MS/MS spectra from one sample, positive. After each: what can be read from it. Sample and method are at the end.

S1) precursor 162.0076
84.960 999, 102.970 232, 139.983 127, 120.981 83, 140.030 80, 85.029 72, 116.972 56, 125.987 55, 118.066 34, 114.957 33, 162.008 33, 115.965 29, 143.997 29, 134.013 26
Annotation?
Likely inorganic or metal-containing ion. Confidence 0.80. tR 129 s.

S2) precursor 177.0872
87.044 999 [C4H7O2+], 102.055 606 [C4H8NO2+], 119.049 336, 56.050 181 [C3H6N+], 88.022 146, 58.066 120 [C3H8N+], 128.951 82, 146.962 82, 177.087 77 [C6H13N2O4+ precursor], 91.054 58, 153.956 42, 88.047 42, 88.969 40, 131.082 26
What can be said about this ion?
[M+H]+ of C6H12N2O4; best candidate, uncertain: Ethylenediaminediacetic acid, O=C(O)CNCCNCC(=O)O. Confidence 0.52. tR 125 s.
Ranked candidates for C6H12N2O4 [M+H]+: Ethylenediaminediacetic acid, O=C(O)CNCCNCC(=O)O: 52%; something else: 48%

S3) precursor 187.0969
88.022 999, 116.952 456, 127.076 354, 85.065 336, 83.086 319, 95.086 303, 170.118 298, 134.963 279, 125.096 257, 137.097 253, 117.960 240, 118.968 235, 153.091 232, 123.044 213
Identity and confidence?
The ion is C9H15O4+. A better scan would help confirm this. tR 130 s.

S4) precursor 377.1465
167.107 999 [C10H15O2+], 243.088 861 [C12H11N4O2+], 377.146 730 [C17H21N4O6+ precursor], 121.102 430 [C9H13+], 149.096 415 [C10H13O+], 141.019 272 [C6H5O4+], 139.112 135 [C9H15O+], 107.086 112 [C8H11+], 361.725 84, 285.710 81, 369.005 79, 203.147 70, 176.843 70, 78.885 70
What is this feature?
[M+H]+ of C17H20N4O6; best candidate, uncertain: Riboflavin, Cc1cc2nc3c(=O)[nH]c(=O)nc-3n(CC(O)C(O)C(O)CO)c2cc1C. Confidence 0.56. tR 120 s.
Ranked candidates for C17H20N4O6 [M+H]+: Riboflavin, Cc1cc2nc3c(=O)[nH]c(=O)nc-3n(CC(O)C(O)C(O)CO)c2cc1C: 56%; something else: 44%

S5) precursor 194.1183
194.118 999 [C11H16NO2+ precursor], 135.044 481 [C8H7O2+], 58.066 143 [C3H8N+], 91.054 44 [C7H7+], 136.048 36, 71.952 29, 76.040 27 [C2H6NO2+], 107.049 26 [C7H7O+], 113.964 25, 130.989 17, 172.978 16, 112.979 13, 131.975 13, 89.060 8
Identity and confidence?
Likely formula C11H16NO2 ([M]+, ion C11H16NO2+). Confidence 0.85. tR 121 s.
Ranked candidates for C11H16NO2 [M]+: (4-carboxyphenyl)methyl-trimethylazanium, C[N+](C)(C)Cc1ccc(C(=O)O)cc1: 53%; (3-carboxyphenyl)methyl-trimethylazanium, C[N+](C)(C)Cc1cccc(C(=O)O)c1: 6%; something else: 41%

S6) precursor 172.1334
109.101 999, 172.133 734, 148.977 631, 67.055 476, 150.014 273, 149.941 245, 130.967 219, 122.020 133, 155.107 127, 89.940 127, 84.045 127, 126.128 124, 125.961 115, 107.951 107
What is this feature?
Likely formula C9H14O2 ([M+NH4]+, ion C9H18NO2+). tR 132 s.

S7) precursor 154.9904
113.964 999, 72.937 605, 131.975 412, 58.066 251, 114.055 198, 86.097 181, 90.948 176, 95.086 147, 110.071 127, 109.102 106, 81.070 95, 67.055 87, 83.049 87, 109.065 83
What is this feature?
Reads as iron adduct ion (FeC4H7N2O+). Confidence 0.93. tR 113 s.

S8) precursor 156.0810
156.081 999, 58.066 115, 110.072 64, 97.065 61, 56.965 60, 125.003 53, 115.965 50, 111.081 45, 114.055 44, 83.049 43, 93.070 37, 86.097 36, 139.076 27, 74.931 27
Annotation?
Unknown. tR 110 s.

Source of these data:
Organism or sample type: Mus musculus
Instrument: Q Exactive
Study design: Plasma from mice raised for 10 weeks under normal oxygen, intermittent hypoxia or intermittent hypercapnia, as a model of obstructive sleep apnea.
Sample: time: 10 weeks; material: blood plasma
Data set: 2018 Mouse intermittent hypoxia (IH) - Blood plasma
